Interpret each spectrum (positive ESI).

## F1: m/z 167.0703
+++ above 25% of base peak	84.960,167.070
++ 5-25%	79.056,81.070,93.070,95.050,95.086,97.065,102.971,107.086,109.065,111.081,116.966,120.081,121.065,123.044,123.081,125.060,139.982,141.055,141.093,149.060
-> Mass differences fit C2H2O to 125.060, CO2 to 123.081, CH2O2 to 121.065, C3H2O3 to 81.070. Fragments with one fitting formula: 141.055 C7H9O3+, 125.060 C7H9O2+, 109.065 C7H9O+. tR 0.8 min.

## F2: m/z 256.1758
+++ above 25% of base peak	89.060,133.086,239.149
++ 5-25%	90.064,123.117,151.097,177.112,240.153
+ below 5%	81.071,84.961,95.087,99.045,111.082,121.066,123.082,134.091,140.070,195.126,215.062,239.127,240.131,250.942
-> [M+NH4]+ of C10H22O6, probably pentaethylene glycol, OCCOCCOCCOCCOCCO. Likely class: Organooxygen compounds. tR 0.8 min.
Candidates for C10H22O6 [M+NH4]+, with the chance of each: pentaethylene glycol, OCCOCCOCCOCCOCCO 0.81 | not listed 0.19

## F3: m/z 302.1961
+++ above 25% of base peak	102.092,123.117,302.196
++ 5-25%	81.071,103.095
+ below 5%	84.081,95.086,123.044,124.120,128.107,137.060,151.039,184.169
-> Peaks explained: 123.117 C9H15+, 102.092 C5H12NO+, 81.071 C6H9+. Tentatively CC1(C)CC(OC(=O)CCC(=O)O)CC(C)(C)N1CCO (C15H27NO5, [M+H]+). tR 0.9 min.
Candidates for C15H27NO5 [M+H]+, with the chance of each: CC1(C)CC(OC(=O)CCC(=O)O)CC(C)(C)N1CCO 0.66 | CC1(C)CC(O)CC(C)(C)N1CCOC(=O)CCC(=O)O 0.05 | CCON1C(C)(C)CC(OC(=O)CCC(=O)O)CC1(C)C 0.04 | CC(O)N1C(C)(C)CC(OC(=O)CCC(=O)O)CC1(C)C 0.03 | not listed 0.22

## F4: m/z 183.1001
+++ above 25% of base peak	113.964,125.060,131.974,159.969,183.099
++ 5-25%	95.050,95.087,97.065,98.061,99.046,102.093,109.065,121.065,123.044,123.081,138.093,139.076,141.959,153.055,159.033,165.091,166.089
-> Mass differences fit H2O to 165.091. Fragments with one fitting formula: 125.060 C7H9O2+, 123.044 C7H7O2+, 95.050 C6H7O+. tR 0.9 min.

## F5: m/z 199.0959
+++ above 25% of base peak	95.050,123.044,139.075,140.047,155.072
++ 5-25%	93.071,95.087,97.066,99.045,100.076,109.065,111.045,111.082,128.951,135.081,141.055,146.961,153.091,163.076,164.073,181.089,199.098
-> Ion C10H15O4+, likely [M+H]+ of C10H14O4; structure open. This scan alone may not settle the call. tR 0.9 min.

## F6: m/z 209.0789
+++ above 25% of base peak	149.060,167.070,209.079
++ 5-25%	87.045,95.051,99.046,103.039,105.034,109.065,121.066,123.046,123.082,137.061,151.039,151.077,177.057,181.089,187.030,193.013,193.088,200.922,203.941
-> Ion formula probably C9H14NaO4+. This scan alone may not settle the call. tR 0.9 min.

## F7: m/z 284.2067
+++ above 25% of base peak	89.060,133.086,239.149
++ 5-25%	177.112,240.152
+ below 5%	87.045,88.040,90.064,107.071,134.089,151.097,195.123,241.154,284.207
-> Fragment formulas: 239.149 C10H23O6+, 89.060 C4H9O2+. Tentatively 3,6,9,12,15-Pentaoxaheptadecan-1-ol, CCOCCOCCOCCOCCOCCO (C12H26O6, [M+NH4]+). Likely class: Organooxygen compounds. tR 0.9 min.
Candidates for C12H26O6 [M+NH4]+, with the chance of each: 3,6,9,12,15-Pentaoxaheptadecan-1-ol, CCOCCOCCOCCOCCOCCO 0.55 | not listed 0.45

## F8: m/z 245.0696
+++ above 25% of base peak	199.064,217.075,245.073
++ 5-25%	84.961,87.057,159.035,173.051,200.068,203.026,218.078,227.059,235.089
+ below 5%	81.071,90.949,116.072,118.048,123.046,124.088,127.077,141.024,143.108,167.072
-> Reads as metal adduct ion. tR 0.9 min.

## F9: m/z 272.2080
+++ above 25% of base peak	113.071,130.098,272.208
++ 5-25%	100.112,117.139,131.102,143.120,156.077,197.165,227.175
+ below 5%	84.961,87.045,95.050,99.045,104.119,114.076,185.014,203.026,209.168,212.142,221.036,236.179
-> Ion formula probably C12H26N5O2+. tR 0.9 min.

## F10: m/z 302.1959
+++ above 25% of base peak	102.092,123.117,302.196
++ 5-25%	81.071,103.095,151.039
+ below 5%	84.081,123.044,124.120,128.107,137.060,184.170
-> Tentatively CC1(C)CC(OC(=O)CCC(=O)O)CC(C)(C)N1CCO (C15H27NO5, [M+H]+). tR 1.0 min.
Candidates for C15H27NO5 [M+H]+, with the chance of each: CC1(C)CC(OC(=O)CCC(=O)O)CC(C)(C)N1CCO 0.66 | CC1(C)CC(O)CC(C)(C)N1CCOC(=O)CCC(=O)O 0.05 | CCON1C(C)(C)CC(OC(=O)CCC(=O)O)CC1(C)C 0.04 | CC(O)N1C(C)(C)CC(OC(=O)CCC(=O)O)CC1(C)C 0.03 | not listed 0.22

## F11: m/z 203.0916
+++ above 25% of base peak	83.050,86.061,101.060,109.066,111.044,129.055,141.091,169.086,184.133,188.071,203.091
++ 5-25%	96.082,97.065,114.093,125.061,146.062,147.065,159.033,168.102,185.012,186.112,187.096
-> Assigned ions: 141.091 C8H13O2+, 129.055 C6H9O3+, 111.044 C6H7O2+, 101.060 C5H9O2+. Ion formula C9H15O5+; adduct and structure open. tR 1.0 min.

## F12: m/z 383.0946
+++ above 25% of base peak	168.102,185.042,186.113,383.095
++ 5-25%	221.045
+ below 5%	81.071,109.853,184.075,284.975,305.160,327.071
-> Ion C15H20NaO10+, likely [M+Na]+ of C15H20O10; structure open. tR 1.0 min.

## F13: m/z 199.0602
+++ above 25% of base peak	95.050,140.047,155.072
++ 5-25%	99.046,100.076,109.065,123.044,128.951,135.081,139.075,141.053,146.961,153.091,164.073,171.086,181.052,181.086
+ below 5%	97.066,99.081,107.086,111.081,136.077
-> Ion C9H11O5+, likely [M+H]+ of C9H10O5; structure open. Likely class: Benzene and substituted derivatives. This scan alone may not settle the call. tR 1.0 min.
Candidates for C9H10O5 [M+H]+, with the chance of each: Syringic acid, COc1cc(C(=O)O)cc(OC)c1O 0.40 | 3-Hydroxy-4,5-dimethoxybenzoic acid, COc1cc(C(=O)O)cc(O)c1OC 0.10 | not listed 0.50

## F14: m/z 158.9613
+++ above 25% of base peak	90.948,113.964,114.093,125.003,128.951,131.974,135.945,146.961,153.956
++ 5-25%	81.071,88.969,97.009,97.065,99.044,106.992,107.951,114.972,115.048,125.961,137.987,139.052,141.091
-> Reads as inorganic or metal-containing ion. tR 1.0 min.

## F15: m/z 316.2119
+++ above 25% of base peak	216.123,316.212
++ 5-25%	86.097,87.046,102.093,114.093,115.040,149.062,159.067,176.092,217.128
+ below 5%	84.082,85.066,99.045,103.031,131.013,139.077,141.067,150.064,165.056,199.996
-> Ion formula probably C16H30NO5+. This scan alone may not settle the call. tR 1.0 min.
Candidates for C16H29NO5 [M+H]+, with the chance of each: COC(=O)CCC(=O)OCCN1C(C)(C)CC(O)CC1(C)C 0.26 | not listed 0.74

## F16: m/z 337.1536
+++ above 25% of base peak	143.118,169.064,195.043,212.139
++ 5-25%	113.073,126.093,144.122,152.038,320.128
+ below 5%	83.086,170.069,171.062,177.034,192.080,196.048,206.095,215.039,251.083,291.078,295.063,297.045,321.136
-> Tentative formulas, best first: C12H25N4O5S+, score 0.47; C15H22ClN6O+, score 0.10. Fragments with one fitting formula: 143.118 C7H15N2O+. tR 1.0 min.

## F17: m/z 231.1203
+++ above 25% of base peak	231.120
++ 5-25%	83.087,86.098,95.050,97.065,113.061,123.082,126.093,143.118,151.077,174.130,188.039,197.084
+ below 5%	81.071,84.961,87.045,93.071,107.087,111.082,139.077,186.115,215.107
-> Unassigned. tR 1.0 min.

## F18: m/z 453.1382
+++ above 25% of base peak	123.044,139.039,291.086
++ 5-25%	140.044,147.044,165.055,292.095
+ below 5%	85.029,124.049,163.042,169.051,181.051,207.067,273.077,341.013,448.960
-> Peaks explained: 165.055 C9H9O3+, 147.044 C9H7O2+, 139.039 C7H7O3+, 123.044 C7H7O2+. [M+H]+ of C21H24O11; a weak lead is Catechin 7-O-glucopyranoside, OCC1OC(Oc2cc(O)c3c(c2)OC(c2ccc(O)c(O)c2)C(O)C3)C(O)C(O)C1O or something close to it. Likely class: Flavonoids. tR 1.1 min.
Candidates for C21H24O11 [M+H]+, with the chance of each: Catechin 7-O-glucopyranoside, OCC1OC(Oc2cc(O)c3c(c2)OC(c2ccc(O)c(O)c2)C(O)C3)C(O)C(O)C1O 0.50 | Catechin-5-O-glucoside, OCC1OC(Oc2cc(O)cc3c2CC(O)C(c2ccc(O)c(O)c2)O3)C(O)C(O)C1O 0.17 | Catechin 4'-O-glucopyranoside, OCC1OC(Oc2ccc(C3Oc4cc(O)cc(O)c4CC3O)cc2O)C(O)C(O)C1O 0.07 | Catechin 3'-glucoside, OCC1OC(Oc2cc(C3Oc4cc(O)cc(O)c4CC3O)ccc2O)C(O)C(O)C1O 0.05 | not listed 0.21

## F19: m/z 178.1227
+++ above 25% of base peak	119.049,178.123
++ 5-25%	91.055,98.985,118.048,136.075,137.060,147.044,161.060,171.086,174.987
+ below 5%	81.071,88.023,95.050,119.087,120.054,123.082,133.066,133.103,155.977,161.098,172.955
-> Ion formula C11H16NO+; adduct and structure open. tR 1.1 min.

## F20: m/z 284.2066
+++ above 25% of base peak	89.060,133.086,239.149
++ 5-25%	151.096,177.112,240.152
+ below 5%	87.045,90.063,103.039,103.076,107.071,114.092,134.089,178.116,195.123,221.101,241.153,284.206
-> Tentatively 3,6,9,12,15-Pentaoxaheptadecan-1-ol, CCOCCOCCOCCOCCOCCO (C12H26O6, [M+NH4]+). tR 1.1 min.
Candidates for C12H26O6 [M+NH4]+, with the chance of each: 3,6,9,12,15-Pentaoxaheptadecan-1-ol, CCOCCOCCOCCOCCOCCO 0.55 | not listed 0.45

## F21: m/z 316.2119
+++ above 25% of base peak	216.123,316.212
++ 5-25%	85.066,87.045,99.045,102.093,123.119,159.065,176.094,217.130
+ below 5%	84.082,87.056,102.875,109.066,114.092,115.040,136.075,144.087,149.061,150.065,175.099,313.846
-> Ion C16H30NO5+, likely [M+H]+ of C16H29NO5; structure open. This scan alone may not settle the call. tR 1.1 min.
Candidates for C16H29NO5 [M+H]+, with the chance of each: COC(=O)CCC(=O)OCCN1C(C)(C)CC(O)CC1(C)C 0.44 | C=C(CC(=O)OC)OOCCN1C(C)(C)CC(O)CC1(C)C 0.05 | COC(=O)CCC(=O)OCCN1C(C)(C)CCC(O)C1(C)C 0.03 | not listed 0.48

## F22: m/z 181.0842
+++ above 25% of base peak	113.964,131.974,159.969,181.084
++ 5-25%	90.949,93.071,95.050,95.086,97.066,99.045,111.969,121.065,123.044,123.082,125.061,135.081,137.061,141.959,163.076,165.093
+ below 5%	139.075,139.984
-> Ion formula probably C8H14NaO3+. The call may need more than this one scan. Some main peaks are unassigned, so the spectrum may be mixed. tR 1.1 min.

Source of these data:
Source given for the study: environmental samples
Acquired on: Q Exactive
Study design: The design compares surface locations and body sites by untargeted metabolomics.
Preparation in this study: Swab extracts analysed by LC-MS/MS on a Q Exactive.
Material: car surface swab
Area: passenger
Project: MS Human habitat Group 3
